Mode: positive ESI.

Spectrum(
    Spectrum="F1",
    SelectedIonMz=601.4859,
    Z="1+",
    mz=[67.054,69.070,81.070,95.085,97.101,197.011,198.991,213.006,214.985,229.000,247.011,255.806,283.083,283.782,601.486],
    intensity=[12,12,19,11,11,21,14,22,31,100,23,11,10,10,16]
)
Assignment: Small ions: 97.101 C7H13+, 95.085 C7H11+, 81.070 C6H9+, 69.070 C5H9+, 67.054 C5H7+. RT = 966 s

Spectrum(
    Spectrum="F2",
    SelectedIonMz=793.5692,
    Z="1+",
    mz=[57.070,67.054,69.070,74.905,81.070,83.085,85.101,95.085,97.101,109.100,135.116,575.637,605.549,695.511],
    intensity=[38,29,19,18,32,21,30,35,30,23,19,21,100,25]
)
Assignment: Small ions: 135.116 C10H15+, 97.101 C7H13+, 95.085 C7H11+, 85.101 C6H13+, 83.085 C6H11+, 81.070 C6H9+, 69.070 C5H9+, 67.054 C5H7+, 57.070 C4H9+. RT = 967 s

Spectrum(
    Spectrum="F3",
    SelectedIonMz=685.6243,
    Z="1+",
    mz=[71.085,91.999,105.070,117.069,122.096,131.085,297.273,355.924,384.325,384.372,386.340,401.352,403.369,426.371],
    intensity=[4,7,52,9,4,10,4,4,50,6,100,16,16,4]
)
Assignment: Ion formula probably C44H81N2O3+. Estimated probability 0.67. RT = 967 s.
Assigned peaks: 105.070 C8H9+; 117.069 C9H9+; 122.096 C8H12N+; 131.085 C10H11+; 384.325 C26H42NO+; 386.340 C26H44NO+; 401.352 C26H45N2O+
Structure candidates for C44H80N2O3 [M+H]+, most likely first: CCCCCCCCCCCCCCCCCC(=O)NCc1cccc(CNC(=O)CCCCCCCCCCC(O)CCCCCC)c1: 0.15; CCCCCCCCCCCCCCCCCC(=O)NCc1ccc(CNC(=O)CCCCCCCCCCC(O)CCCCCC)cc1 (in silico): 0.04; other: 0.81

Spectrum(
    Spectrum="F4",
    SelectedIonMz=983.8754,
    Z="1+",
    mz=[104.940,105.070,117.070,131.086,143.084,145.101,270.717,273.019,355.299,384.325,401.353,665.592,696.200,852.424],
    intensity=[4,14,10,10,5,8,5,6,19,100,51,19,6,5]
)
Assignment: Small ions: 145.101 C11H13+, 117.070 C9H9+, 105.070 C8H9+. RT = 967 s

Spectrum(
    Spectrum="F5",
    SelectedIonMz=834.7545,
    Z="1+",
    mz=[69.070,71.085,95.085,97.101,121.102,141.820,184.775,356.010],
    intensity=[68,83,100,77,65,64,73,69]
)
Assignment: Ion formula probably C52H100NO6+. RT = 968 s.
Assigned peaks: 69.070 C5H9+; 71.085 C5H11+; 95.085 C7H11+; 97.101 C7H13+

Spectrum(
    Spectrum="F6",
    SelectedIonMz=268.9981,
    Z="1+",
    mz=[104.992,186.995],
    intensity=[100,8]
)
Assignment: Probably not a sample metabolite as such: salt cluster ion, C6H9O6Na4+. Estimated probability 0.97. RT = 968 s

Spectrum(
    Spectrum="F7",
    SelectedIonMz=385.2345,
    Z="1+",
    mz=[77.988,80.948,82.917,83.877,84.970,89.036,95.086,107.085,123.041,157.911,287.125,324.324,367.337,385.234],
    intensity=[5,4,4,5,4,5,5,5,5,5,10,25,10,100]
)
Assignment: Ion formula probably C22H34NaO4+. This scan alone may not settle the call. RT = 969 s

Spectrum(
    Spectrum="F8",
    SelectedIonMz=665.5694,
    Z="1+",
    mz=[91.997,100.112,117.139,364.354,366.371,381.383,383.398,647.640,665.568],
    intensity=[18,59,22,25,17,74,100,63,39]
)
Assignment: Small ions: 117.139 C6H17N2+, 100.112 C6H14N+. RT = 969 s

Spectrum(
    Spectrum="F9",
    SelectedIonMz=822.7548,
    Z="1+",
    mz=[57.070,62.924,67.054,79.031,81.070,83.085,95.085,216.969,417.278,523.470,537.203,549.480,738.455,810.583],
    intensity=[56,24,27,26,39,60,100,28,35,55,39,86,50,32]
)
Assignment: Ion formula probably C51H100NO6+. RT = 969 s.
Assigned peaks: 57.070 C4H9+; 67.054 C5H7+; 81.070 C6H9+; 83.085 C6H11+; 95.085 C7H11+; 523.470 C33H63O4+

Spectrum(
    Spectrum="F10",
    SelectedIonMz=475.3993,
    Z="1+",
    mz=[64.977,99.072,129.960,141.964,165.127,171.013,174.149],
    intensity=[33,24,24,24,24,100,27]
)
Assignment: Small ions: 174.149 C9H20NO2+, 165.127 C11H17O+. RT = 970 s

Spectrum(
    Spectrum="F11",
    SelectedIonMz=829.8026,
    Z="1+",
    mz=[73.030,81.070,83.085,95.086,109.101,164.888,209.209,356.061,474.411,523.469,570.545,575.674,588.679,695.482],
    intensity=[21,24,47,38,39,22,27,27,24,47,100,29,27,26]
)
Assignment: Small ions: 109.101 C8H13+, 95.086 C7H11+, 83.085 C6H11+, 81.070 C6H9+. RT = 970 s

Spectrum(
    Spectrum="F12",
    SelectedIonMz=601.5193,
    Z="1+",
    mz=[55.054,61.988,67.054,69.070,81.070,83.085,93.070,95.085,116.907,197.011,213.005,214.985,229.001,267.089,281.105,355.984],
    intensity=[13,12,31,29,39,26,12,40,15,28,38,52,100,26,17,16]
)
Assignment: Ion formula C39H69O4+; adduct and structure open. This scan alone may not settle the call. Some main peaks are unassigned, so the spectrum may be mixed. RT = 971 s

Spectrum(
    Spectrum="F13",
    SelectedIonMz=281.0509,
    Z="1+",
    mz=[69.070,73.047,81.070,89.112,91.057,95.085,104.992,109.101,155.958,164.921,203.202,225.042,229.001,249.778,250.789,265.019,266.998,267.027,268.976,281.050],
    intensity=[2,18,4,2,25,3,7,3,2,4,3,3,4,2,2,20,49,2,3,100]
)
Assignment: Likely siloxane background ion. Estimated probability 0.95. RT = 972 s

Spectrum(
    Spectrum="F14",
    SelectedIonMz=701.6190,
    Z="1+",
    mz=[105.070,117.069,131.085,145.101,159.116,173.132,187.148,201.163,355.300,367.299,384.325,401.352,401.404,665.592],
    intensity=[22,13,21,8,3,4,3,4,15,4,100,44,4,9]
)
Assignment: Ion formula probably C44H81N2O4+. Estimated probability 0.67. RT = 973 s.
Assigned peaks: 105.070 C8H9+; 117.069 C9H9+; 131.085 C10H11+; 145.101 C11H13+; 173.132 C13H17+; 201.163 C15H21+; 355.300 C25H39O+; 367.299 C26H39O+; 384.325 C26H42NO+; 401.352 C26H45N2O+
Structure candidates for C44H80N2O4 [M+H]+, most likely first: CCCCCCC(O)CCCCCCCCCCC(=O)NCc1cccc(CNC(=O)CCCCCCCCCCC(O)CCCCCC)c1: 0.47; other: 0.53

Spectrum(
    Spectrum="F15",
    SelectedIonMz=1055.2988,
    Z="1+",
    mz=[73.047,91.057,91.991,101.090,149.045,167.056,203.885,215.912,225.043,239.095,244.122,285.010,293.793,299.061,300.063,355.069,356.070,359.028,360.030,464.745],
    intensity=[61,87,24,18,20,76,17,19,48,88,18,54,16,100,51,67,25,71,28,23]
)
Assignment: Likely siloxane background ion. Estimated probability 0.95. RT = 973 s

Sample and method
Sample origin: Homo sapiens
Acquired on: Thermo Q Exactive Orbitrap
Strain: A549
Method: reversed phase C18, positive mode
Material: lung cancer cells
Genotype: wild type
Treatment: 13C3 serine tracer
Time: 24 hours
Title: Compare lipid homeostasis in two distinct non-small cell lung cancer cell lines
